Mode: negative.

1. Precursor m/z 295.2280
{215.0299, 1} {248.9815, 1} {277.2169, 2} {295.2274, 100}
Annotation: C18H31O3-; most likely C18H32O3 as [M-H]-. No structure assigned. Energy setting: 10.

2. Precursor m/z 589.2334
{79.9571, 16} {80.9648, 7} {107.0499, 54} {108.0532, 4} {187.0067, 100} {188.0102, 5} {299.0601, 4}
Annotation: Fragments with one fitting formula: 107.0499 C7H7O-. Candidate ion formulas, none certain: C28H37N4O8S-, score 0.12. Energy setting: 50.

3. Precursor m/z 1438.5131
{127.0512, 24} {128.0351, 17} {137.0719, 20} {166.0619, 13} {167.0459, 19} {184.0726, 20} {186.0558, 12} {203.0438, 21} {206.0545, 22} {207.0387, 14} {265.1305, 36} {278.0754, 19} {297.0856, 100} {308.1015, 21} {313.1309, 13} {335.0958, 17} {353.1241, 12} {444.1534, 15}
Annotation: Fragments with one fitting formula: 137.0719 C7H9N2O-, 128.0351 C5H6NO3-, 127.0512 C5H7N2O2-. Energy setting: 50.

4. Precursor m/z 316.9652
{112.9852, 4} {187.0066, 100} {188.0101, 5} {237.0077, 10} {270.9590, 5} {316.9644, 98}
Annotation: Candidate ion formulas, none certain: C11H8Cl2N2O3P-, score 0.11. Energy setting: 10.

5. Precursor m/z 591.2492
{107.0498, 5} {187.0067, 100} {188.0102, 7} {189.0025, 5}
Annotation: Fragments with one fitting formula: 107.0498 C7H7O-. Candidate ion formulas, none certain: C28H39N4O8S-, score 0.12. Energy setting: 30.

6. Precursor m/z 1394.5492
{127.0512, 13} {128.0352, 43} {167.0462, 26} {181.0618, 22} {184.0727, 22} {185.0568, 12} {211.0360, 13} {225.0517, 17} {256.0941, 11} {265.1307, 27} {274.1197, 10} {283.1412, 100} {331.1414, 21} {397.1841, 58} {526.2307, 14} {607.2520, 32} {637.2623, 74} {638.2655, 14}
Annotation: Fragments with one fitting formula: 128.0352 C5H6NO3-, 127.0512 C5H7N2O2-. Energy setting: 30.

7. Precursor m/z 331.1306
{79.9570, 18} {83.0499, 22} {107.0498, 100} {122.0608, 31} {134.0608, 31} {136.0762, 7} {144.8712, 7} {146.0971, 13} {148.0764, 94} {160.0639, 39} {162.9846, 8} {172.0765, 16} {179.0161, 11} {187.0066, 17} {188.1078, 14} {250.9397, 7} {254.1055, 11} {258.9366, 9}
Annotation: C17H19N2O5-; most likely C17H20N2O5 as [M-H]-. No structure assigned. This scan alone may not settle the call. Estimated probability 0.79. Energy setting: 50.
Peaks:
m/z 83.0499 C5H7O-
m/z 107.0498 C7H7O-
m/z 122.0608 C7H8NO-
m/z 134.0608 C8H8NO-
m/z 136.0762 C8H10NO-
m/z 146.0971 C10H12N-
m/z 148.0764 C9H10NO-
m/z 160.0639 C9H8N2O-•
m/z 172.0765 C11H10NO-
m/z 188.1078 C12H14NO-
m/z 254.1055 C15H14N2O2-•

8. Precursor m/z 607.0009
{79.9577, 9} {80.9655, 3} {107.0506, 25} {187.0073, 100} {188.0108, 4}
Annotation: Fragments with one fitting formula: 107.0506 C7H7O-. Candidate ion formulas, none certain: C17H20O20PS-, score 0.13. Energy setting: 50.

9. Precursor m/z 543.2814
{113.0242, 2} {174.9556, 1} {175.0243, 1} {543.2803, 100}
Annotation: Best ion formula, uncertain: C27H43O11-. Estimated probability 0.53. Energy setting: 20.
Peaks:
m/z 113.0242 C5H5O3-
m/z 175.0243 C6H7O6-
m/z 543.2803 C27H43O11- precursor

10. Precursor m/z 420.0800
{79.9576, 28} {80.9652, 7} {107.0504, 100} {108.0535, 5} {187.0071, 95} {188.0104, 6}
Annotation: Fragments with one fitting formula: 107.0504 C7H7O-. Energy setting: 50.

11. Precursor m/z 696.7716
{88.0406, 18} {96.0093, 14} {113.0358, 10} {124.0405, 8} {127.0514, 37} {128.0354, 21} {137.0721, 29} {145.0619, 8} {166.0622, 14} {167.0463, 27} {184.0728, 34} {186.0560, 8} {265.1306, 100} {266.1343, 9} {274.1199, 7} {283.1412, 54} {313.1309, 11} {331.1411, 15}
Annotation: Fragments with one fitting formula: 145.0619 C5H9N2O3-, 137.0721 C7H9N2O-, 128.0354 C5H6NO3-, 127.0514 C5H7N2O2-, 124.0405 C6H6NO2-, 113.0358 C4H5N2O2-, 96.0093 C4H2NO2-, 88.0406 C3H6NO2-. Energy setting: 50.

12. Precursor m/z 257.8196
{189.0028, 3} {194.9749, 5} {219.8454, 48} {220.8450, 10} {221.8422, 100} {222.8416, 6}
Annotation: Likely inorganic or metal-containing ion. Estimated probability 0.80. Energy setting: 30.

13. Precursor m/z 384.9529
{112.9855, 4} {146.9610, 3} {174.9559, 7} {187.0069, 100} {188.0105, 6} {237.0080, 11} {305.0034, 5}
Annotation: Candidate ion formulas, none certain: C10H9O12S2-, score 0.14. Energy setting: 30.

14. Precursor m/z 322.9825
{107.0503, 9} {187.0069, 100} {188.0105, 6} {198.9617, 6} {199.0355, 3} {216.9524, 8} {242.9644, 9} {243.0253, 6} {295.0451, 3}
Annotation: Fragments with one fitting formula: 107.0503 C7H7O-. Candidate ion formulas, none certain: C8H7N2O10S-, score 0.47. Energy setting: 30.

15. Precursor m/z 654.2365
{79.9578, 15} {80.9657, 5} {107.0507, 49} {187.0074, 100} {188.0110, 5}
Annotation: Fragments with one fitting formula: 107.0507 C7H7O-. Energy setting: 50.

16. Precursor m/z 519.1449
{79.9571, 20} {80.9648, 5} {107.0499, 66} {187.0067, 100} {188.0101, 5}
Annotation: Fragments with one fitting formula: 107.0499 C7H7O-. Candidate ion formulas, none certain: C24H27N2O9S-, score 0.25. Energy setting: 50.

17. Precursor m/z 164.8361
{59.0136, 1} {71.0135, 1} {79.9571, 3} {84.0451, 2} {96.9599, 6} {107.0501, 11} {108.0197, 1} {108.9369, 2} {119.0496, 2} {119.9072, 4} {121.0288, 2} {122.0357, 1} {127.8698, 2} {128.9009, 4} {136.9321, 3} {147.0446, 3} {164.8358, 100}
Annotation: No annotation. Energy setting: 30.

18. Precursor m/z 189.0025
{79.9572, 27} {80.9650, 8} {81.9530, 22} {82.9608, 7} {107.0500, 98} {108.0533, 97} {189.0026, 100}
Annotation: C7H6FO3S-; most likely C7H7FO3S as [M-H]-. No structure assigned. Energy setting: 20.

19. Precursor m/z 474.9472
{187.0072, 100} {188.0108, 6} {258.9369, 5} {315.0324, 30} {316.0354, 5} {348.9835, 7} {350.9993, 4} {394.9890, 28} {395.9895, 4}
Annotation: C16H11O11S3-; most likely C16H12O11S3 as [M-H]-. No structure assigned. Energy setting: 20.

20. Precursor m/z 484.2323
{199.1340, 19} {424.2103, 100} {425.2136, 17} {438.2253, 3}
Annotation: Best ion formula, uncertain: C20H39NO10P-. This ion alone may not settle the call. Estimated probability 0.73. Energy setting: 20.
Peaks:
m/z 199.1340 C11H19O3-
m/z 424.2103 C18H35NO8P- (C2H4O2 lost)

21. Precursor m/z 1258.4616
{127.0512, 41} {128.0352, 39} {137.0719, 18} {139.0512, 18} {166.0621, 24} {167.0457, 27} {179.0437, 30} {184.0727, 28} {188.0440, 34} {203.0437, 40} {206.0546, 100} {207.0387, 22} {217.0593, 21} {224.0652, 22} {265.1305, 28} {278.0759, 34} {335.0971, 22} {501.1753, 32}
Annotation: Fragments with one fitting formula: 139.0512 C6H7N2O2-, 137.0719 C7H9N2O-, 128.0352 C5H6NO3-, 127.0512 C5H7N2O2-. Energy setting: 50.

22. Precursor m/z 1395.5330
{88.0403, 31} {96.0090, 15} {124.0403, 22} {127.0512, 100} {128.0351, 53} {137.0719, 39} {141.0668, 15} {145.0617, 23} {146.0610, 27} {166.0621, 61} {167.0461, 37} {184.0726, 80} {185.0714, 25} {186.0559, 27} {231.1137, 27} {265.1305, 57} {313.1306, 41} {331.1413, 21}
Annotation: Fragments with one fitting formula: 145.0617 C5H9N2O3-, 141.0668 C6H9N2O2-, 137.0719 C7H9N2O-, 128.0351 C5H6NO3-, 127.0512 C5H7N2O2-, 124.0403 C6H6NO2-, 96.0090 C4H2NO2-, 88.0403 C3H6NO2-. Energy setting: 50.

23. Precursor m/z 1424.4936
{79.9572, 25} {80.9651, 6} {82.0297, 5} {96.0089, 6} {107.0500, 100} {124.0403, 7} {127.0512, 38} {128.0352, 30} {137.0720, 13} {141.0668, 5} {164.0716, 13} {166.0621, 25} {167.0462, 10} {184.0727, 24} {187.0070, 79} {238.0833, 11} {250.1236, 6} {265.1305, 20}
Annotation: Fragments with one fitting formula: 141.0668 C6H9N2O2-, 137.0720 C7H9N2O-, 128.0352 C5H6NO3-, 127.0512 C5H7N2O2-, 124.0403 C6H6NO2-, 107.0500 C7H7O-, 96.0089 C4H2NO2-, 82.0297 C4H4NO-. Energy setting: 50.

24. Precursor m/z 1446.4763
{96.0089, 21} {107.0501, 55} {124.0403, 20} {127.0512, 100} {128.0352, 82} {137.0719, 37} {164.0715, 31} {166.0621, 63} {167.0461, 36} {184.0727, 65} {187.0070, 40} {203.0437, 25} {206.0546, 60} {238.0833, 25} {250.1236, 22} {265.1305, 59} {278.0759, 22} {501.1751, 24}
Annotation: Fragments with one fitting formula: 137.0719 C7H9N2O-, 128.0352 C5H6NO3-, 127.0512 C5H7N2O2-, 124.0403 C6H6NO2-, 107.0501 C7H7O-, 96.0089 C4H2NO2-. Energy setting: 50.

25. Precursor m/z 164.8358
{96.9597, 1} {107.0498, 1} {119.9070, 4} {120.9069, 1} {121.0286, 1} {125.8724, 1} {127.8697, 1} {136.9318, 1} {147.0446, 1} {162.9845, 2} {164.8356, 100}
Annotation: Likely inorganic or metal-containing ion. Estimated probability 0.65. Energy setting: 10.

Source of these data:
Study organism: Homo sapiens
Title: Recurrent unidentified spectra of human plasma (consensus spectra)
